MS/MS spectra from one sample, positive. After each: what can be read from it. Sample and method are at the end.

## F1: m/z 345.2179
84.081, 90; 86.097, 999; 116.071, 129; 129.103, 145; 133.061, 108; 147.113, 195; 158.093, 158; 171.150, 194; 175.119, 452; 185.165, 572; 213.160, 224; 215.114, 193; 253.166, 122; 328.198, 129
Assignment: By mass alone: 171.150 C9H19N2O+, 147.113 C6H15N2O2+, 129.103 C6H13N2O+, 116.071 C5H10NO2+, 86.097 C5H12N+, 84.081 C5H10N+. Elutes at 0.6 min.

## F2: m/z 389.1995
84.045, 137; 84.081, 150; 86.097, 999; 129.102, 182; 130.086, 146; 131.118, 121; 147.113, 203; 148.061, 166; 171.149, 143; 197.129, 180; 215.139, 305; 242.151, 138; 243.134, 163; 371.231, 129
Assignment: By mass alone: 171.149 C9H19N2O+, 148.061 C5H10NO4+, 147.113 C6H15N2O2+, 131.118 C6H15N2O+, 130.086 C6H12NO2+, 129.102 C6H13N2O+, 86.097 C5H12N+, 84.081 C5H10N+, 84.045 C4H6NO+. Elutes at 0.6 min.

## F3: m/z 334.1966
86.097, 999 C5H12N+; 120.066, 150 C4H10NO3+; 142.123, 267 C8H16NO+; 152.107, 75 C9H14NO+; 157.097, 84 C7H13N2O2+; 173.129, 120 C8H17N2O2+; 185.092, 344 C8H13N2O3+; 187.144, 582 C9H19N2O2+; 203.103, 193 C8H15N2O4+; 215.139, 405 C10H19N2O3+; 221.114, 238 C8H17N2O5+; 247.112, 73; 298.176, 159 C14H24N3O4+; 316.186, 53 C14H26N3O5+
Assignment: Tentatively Thr-Thr-Ile, CCC(C)C(NC(=O)C(NC(=O)C(N)C(C)O)C(C)O)C(=O)O or a related isomer (C14H27N3O6, [M+H]+). Class: Polypeptides. Elutes at 0.6 min.

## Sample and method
Species: Bacillus subtilis
Mass spectrometer: Q Exactive
Title: Bacillus-Fungus interaction IV
Repository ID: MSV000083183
